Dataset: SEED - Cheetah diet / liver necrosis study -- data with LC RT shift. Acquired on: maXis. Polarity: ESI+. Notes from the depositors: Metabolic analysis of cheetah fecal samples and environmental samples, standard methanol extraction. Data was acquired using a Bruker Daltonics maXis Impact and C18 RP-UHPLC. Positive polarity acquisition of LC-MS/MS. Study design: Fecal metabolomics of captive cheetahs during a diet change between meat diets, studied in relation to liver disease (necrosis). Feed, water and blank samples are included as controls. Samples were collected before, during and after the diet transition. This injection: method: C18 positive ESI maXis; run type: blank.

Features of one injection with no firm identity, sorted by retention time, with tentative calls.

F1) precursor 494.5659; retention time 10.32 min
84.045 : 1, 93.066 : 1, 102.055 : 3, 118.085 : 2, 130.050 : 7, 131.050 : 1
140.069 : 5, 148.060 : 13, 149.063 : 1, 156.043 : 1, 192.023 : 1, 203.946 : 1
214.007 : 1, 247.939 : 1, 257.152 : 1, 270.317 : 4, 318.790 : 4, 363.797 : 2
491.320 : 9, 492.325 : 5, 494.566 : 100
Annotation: Likely inorganic or metal-containing ion. This scan alone may not settle the call. Estimated probability 0.65.

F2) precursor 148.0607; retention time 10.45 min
62.930 : 2, 64.928 : 18, 84.044 : 100 <C4H6NO+ (CH2O2 + H2O lost)>, 85.029 : 4, 102.054 : 3, 105.953 : 4
107.073 : 7, 122.096 : 3, 123.965 : 12, 133.960 : 6
Annotation: Tentatively glutamic acid, NC(CCC(=O)O)C(=O)O or a related isomer (C5H9NO4, [M+H]+). Class: Carboxylic acids and derivatives. Estimated probability 0.69.
Possible structures for C5H9NO4 [M+H]+ (probability): glutamic acid, NC(CCC(=O)O)C(=O)O (45%); other (55%)

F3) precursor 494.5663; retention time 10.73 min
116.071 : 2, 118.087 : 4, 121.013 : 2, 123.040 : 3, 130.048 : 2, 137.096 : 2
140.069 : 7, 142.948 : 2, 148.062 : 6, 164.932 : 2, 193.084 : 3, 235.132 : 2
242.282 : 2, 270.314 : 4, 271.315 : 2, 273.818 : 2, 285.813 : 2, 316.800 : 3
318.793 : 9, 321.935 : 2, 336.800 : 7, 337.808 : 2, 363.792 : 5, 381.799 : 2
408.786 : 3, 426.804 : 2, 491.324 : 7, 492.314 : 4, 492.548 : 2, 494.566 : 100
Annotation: Ion formula probably C34H72N+.

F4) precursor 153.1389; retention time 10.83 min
96.080 : 12 <C6H10N+ (C3H7N lost)>, 97.080 : 1, 98.084 : 4, 108.078 : 1, 109.077 : 1 <C6H9N2+ (C3H8 lost)>, 111.092 : 7 <C6H11N2+ (C3H6 lost)>
112.101 : 1, 123.096 : 1, 125.108 : 12, 137.106 : 1, 153.139 : 100 <precursor>
Annotation: The ion is C9H17N2+. Class: Azepanes. This scan alone may not settle the call. Estimated probability 0.96.

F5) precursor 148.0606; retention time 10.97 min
64.928 : 25, 84.045 : 100 <C4H6NO+ (CH2O2 + H2O lost)>, 85.029 : 3, 85.047 : 4, 102.055 : 3, 105.953 : 4
107.073 : 10, 122.096 : 7, 123.964 : 10, 133.960 : 5
Annotation: Tentatively glutamic acid, NC(CCC(=O)O)C(=O)O or a related isomer (C5H9NO4, [M+H]+). Class: Carboxylic acids and derivatives. Estimated probability 0.68.
Possible structures for C5H9NO4 [M+H]+ (probability): glutamic acid, NC(CCC(=O)O)C(=O)O (45%); other (55%)

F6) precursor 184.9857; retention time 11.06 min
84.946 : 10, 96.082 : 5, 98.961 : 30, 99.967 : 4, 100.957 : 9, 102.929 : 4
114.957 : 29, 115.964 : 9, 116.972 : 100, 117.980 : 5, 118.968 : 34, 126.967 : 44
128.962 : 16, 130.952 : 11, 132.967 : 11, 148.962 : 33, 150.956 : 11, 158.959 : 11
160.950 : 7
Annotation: Likely inorganic or metal-containing ion. Estimated probability 0.80.

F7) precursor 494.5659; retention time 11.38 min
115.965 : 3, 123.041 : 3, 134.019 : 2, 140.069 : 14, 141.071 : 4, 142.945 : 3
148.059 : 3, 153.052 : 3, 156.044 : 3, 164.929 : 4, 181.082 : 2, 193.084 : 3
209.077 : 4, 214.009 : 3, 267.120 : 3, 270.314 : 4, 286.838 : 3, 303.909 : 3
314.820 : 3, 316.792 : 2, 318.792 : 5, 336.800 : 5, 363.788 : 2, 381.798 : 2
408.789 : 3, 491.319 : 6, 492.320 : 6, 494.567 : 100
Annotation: Ion formula probably C34H72N+. This scan alone may not settle the call.

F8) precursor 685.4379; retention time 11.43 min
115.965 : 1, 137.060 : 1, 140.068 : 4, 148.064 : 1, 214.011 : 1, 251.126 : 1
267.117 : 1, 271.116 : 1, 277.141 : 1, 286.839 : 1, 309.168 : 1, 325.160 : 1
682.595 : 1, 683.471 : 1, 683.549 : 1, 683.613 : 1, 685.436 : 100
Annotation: Ion formula probably C42H63NaO4P+. This scan alone may not settle the call.

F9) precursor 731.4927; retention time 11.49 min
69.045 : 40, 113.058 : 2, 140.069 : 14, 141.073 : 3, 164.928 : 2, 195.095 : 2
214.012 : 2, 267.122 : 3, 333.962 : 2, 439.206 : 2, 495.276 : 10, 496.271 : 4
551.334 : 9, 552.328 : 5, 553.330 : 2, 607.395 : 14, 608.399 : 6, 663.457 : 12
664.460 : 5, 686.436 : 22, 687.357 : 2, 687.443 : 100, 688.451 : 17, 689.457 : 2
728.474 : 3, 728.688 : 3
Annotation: Mass differences fit C2H7N to 686.436. Small ions: 69.045 C3H5N2+.

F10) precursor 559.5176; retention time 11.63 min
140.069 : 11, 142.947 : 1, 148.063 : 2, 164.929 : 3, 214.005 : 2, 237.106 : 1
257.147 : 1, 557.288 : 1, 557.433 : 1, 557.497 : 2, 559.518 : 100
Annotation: Ion formula probably C34H68N2NaO2+. This ion alone may not settle the call.

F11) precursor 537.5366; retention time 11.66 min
140.069 : 3, 281.296 : 13 <C18H37N2+>, 282.279 : 100 <C18H36NO+>, 283.284 : 16, 284.285 : 3, 299.306 : 18 <C18H39N2O+>
300.310 : 4, 537.529 : 2 <precursor>
Annotation: Tentatively N-[2-(hexadecanoylamino)ethyl]hexadecanamide, CCCCCCCCCCCCCCCC(=O)NCCNC(=O)CCCCCCCCCCCCCCC or a related isomer (C34H68N2O2, [M+H]+). Class: Fatty Acyls. Estimated probability 0.68.
Possible structures for C34H68N2O2 [M+H]+ (probability): N-[2-(hexadecanoylamino)ethyl]hexadecanamide, CCCCCCCCCCCCCCCC(=O)NCCNC(=O)CCCCCCCCCCCCCCC (68%); other (32%)

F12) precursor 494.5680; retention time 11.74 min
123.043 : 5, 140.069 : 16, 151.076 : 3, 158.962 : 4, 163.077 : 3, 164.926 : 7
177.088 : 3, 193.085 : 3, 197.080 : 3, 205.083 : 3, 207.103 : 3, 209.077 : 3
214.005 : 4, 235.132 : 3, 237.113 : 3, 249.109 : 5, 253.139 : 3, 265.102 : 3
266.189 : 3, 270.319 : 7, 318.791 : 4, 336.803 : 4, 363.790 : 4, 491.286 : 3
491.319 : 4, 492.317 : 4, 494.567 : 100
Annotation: Ion formula probably C34H72N+. This scan alone may not settle the call.

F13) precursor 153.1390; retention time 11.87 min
96.081 : 10 <C6H10N+ (C3H7N lost)>, 98.084 : 6, 111.092 : 8 <C6H11N2+ (C3H6 lost)>, 123.080 : 3, 125.105 : 5, 153.139 : 100 <precursor>
Annotation: Ion formula probably C9H17N2+. Estimated probability 0.75.

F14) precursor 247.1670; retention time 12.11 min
83.061 : 5, 107.061 : 9 <C6H7N2+>, 124.087 : 100 <C6H10N3+>, 125.091 : 9, 148.088 : 34 <C8H10N3+ (C4H9N3 lost)>, 165.113 : 11 <C8H13N4+ (C4H6N2 lost)>
175.006 : 4
Annotation: Ion formula probably C12H19N6+. Estimated probability 0.74.

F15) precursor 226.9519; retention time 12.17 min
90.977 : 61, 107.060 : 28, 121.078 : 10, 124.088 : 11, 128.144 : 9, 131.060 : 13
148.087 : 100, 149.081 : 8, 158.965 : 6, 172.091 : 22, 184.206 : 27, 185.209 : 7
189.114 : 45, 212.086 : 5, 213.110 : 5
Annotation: Likely inorganic or metal-containing ion. This scan alone may not settle the call. Estimated probability 0.78.

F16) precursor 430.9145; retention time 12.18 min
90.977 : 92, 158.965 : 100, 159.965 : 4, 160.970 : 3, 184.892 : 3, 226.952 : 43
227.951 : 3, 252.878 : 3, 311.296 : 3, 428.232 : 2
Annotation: Likely salt cluster ion: C6H6O12Na7+. Estimated probability 0.84.
